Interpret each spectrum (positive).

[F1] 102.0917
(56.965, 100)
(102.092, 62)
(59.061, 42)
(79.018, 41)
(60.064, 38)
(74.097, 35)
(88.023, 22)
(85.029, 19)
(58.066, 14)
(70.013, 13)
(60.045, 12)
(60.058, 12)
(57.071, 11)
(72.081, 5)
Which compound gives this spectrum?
The ion is C5H12NO+. Eluted at 9.0 min.

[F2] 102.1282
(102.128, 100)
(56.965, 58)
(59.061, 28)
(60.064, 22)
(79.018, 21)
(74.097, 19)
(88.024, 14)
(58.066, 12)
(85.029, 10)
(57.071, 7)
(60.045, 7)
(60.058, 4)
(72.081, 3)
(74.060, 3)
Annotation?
Ion formula probably C6H16N+. Eluted at 9.1 min.

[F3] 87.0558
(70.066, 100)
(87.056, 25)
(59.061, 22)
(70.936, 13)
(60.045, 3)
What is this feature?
Ion formula probably C3H7N2O+. This spectrum alone may not be enough to confirm it. Eluted at 9.1 min.

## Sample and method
Instrument: Q Exactive Plus
Method: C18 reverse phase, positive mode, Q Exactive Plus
Run type: blank
Title: Universtiy of Oklahoma USA soils 2019
